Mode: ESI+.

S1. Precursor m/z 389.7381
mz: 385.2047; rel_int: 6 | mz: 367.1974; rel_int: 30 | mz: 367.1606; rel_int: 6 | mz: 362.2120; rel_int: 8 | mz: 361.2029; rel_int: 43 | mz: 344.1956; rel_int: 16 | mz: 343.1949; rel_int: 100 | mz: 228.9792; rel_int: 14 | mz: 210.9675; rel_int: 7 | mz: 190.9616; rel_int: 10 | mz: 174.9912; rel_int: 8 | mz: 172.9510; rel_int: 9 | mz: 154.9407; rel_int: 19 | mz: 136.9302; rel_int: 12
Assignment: Reads as inorganic or metal-containing ion. A better scan would help confirm this. (p = 0.78). Retention time: 13.2 min.

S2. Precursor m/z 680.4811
mz: 665.4636; rel_int: 7 | mz: 664.4580; rel_int: 36; ann: C42H65O4P+• | mz: 663.4538; rel_int: 69; ann: C42H64O4P+ loss of NH3 | mz: 609.3989; rel_int: 9 | mz: 608.3936; rel_int: 43 | mz: 607.3924; rel_int: 100; ann: C38H56O4P+ loss of C4H11N | mz: 553.3368; rel_int: 8 | mz: 552.3342; rel_int: 34 | mz: 551.3295; rel_int: 98; ann: C34H48O4P+ | mz: 496.2693; rel_int: 27 | mz: 495.2666; rel_int: 81; ann: C30H40O4P+ | mz: 440.2058; rel_int: 4 | mz: 439.2049; rel_int: 15 | mz: 250.2534; rel_int: 4; ann: C17H32N+
Assignment: Likely Tris(2,4-di-tert-butylphenyl)phosphate, CC(C)(C)c1ccc(OP(=O)(Oc2ccc(C(C)(C)C)cc2C(C)(C)C)Oc2ccc(C(C)(C)C)cc2C(C)(C)C)c(C(C)(C)C)c1 (C42H63O4P, [M+NH4]+). (p = 0.80). Retention time: 11.8 min.
Chance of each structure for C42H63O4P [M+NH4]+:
Tris(2,4-di-tert-butylphenyl)phosphate, CC(C)(C)c1ccc(OP(=O)(Oc2ccc(C(C)(C)C)cc2C(C)(C)C)Oc2ccc(C(C)(C)C)cc2C(C)(C)C)c(C(C)(C)C)c1 80%
none of these 20%

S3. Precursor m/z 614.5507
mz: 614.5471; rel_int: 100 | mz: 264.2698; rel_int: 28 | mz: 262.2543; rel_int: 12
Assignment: Composition C38H73NNaO3+; not identified further. This ion alone may not settle the call. Retention time: 12.2 min.

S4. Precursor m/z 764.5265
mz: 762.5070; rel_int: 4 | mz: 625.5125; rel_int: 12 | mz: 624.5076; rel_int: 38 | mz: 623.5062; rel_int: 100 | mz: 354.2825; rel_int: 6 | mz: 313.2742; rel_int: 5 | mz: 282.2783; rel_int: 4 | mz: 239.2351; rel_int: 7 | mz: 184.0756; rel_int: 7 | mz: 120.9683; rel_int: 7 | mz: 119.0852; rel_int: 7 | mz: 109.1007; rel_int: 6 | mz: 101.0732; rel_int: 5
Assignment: Composition C43H75NO8P+; not identified further. Retention time: 12.3 min.

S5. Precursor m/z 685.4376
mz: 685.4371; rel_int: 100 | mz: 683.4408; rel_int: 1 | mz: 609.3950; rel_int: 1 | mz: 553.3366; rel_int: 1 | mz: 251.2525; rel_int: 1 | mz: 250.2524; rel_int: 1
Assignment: Tentative composition C42H63NaO4P+. This ion alone may not settle the call. Retention time: 11.8 min.

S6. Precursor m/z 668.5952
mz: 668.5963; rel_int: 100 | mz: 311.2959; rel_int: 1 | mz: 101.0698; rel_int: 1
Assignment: Composition C42H79NNaO3+; not identified further. This ion alone may not settle the call. Retention time: 13.1 min.

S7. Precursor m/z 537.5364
mz: 537.5349; rel_int: 4; ann: precursor | mz: 300.3099; rel_int: 4 | mz: 299.3059; rel_int: 24; ann: C18H39N2O+ | mz: 283.2823; rel_int: 23 | mz: 282.2791; rel_int: 100; ann: C18H36NO+ | mz: 281.2954; rel_int: 15; ann: C18H37N2+
Assignment: Tentatively N-[2-(hexadecanoylamino)ethyl]hexadecanamide, CCCCCCCCCCCCCCCC(=O)NCCNC(=O)CCCCCCCCCCCCCCC or a related isomer (C34H68N2O2, [M+H]+). (p = 0.68). Retention time: 12.0 min.
Chance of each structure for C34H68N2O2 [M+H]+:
N-[2-(hexadecanoylamino)ethyl]hexadecanamide, CCCCCCCCCCCCCCCC(=O)NCCNC(=O)CCCCCCCCCCCCCCC 68%
none of these 32%

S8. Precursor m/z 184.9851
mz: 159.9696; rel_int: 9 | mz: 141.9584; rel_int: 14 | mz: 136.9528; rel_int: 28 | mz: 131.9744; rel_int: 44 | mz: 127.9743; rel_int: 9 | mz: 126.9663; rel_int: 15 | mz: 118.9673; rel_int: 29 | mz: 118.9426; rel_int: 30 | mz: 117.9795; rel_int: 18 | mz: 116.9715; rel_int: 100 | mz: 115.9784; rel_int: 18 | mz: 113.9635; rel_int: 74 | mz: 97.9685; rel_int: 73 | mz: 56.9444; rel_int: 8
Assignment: Reads as inorganic or metal-containing ion. (p = 0.80). Retention time: 13.3 min.

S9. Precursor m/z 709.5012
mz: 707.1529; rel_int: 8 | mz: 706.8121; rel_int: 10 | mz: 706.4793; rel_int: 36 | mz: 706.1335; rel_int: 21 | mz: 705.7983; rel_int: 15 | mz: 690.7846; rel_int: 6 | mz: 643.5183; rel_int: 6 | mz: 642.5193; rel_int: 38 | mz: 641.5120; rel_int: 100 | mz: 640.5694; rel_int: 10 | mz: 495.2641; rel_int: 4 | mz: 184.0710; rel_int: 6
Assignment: Ranked ion formulas (unconfirmed): C42H70NaO7+ (score 0.08, explains 48%). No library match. Retention time: 12.2 min.

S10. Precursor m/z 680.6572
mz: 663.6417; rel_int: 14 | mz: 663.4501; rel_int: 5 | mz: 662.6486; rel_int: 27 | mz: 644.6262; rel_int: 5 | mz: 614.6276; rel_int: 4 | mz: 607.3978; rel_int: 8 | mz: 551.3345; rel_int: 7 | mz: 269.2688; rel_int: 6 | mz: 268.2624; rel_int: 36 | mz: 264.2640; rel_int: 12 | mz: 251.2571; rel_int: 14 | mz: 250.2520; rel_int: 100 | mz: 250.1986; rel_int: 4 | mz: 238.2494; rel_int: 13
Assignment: Ranked ion formulas (unconfirmed): C43H86NO4+ (score 0.54, explains 27%). If right, neutral C43H85NO4, [M+H]+. Assuming C43H86NO4+: assigned ions: 268.2624 C17H34NO+, 250.2520 C17H32N+. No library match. Retention time: 11.7 min.

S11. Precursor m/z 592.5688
mz: 574.5511; rel_int: 5 | mz: 281.2696; rel_int: 4 | mz: 280.2637; rel_int: 22; ann: C18H34NO+ | mz: 264.2643; rel_int: 5 | mz: 263.2568; rel_int: 24 | mz: 262.2533; rel_int: 100; ann: C18H32N+ | mz: 250.2533; rel_int: 14; ann: C17H32N+
Assignment: A weak lead: Cer 38:2;O2, C38H73NO3, [M+H]+. (p = 0.70). Retention time: 12.2 min.

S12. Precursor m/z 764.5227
mz: 762.5046; rel_int: 13 | mz: 719.4650; rel_int: 8; ann: C41H68O8P+ loss of C2H7N | mz: 626.5208; rel_int: 13 | mz: 625.5173; rel_int: 39; ann: C41H69O4+ | mz: 624.5081; rel_int: 43 | mz: 623.5034; rel_int: 100; ann: C41H67O4+ | mz: 622.4899; rel_int: 7 | mz: 621.4860; rel_int: 15 | mz: 599.5058; rel_int: 5 | mz: 339.2888; rel_int: 6; ann: C21H39O3+ | mz: 313.2743; rel_int: 6; ann: C19H37O3+ | mz: 239.2361; rel_int: 5; ann: C16H31O+ | mz: 184.0729; rel_int: 6 | mz: 164.0076; rel_int: 11
Assignment: Tentative composition C43H75NO8P+. (p = 0.84). Retention time: 13.1 min.

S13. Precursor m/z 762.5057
mz: 762.5056; rel_int: 21; ann: precursor | mz: 719.4627; rel_int: 16; ann: C39H69NaO8P+ loss of C2H5N | mz: 626.5227; rel_int: 15 | mz: 625.5190; rel_int: 61 | mz: 624.5070; rel_int: 28 | mz: 623.5037; rel_int: 79; ann: C37H70NO4P+• | mz: 622.4887; rel_int: 15 | mz: 621.4855; rel_int: 31 | mz: 599.5050; rel_int: 8; ann: C39H67O4+ | mz: 339.2893; rel_int: 15; ann: C21H39O3+ | mz: 313.2737; rel_int: 8; ann: C19H37O3+ | mz: 185.0759; rel_int: 10 | mz: 184.0730; rel_int: 100 | mz: 164.0082; rel_int: 19; ann: C2H8NNaO4P+
Assignment: Composition C41H74NNaO8P+; not identified further. Likely class: Glycerophospholipids. A better scan would help confirm this. (p = 0.90). Retention time: 13.2 min.

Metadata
Source given for the study: food metagenome
Acquired on: maXis
Method: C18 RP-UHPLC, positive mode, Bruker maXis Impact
Extract: ethanol
Material: pinky mice (head)
Food type: Mouse
Setting: food
Title: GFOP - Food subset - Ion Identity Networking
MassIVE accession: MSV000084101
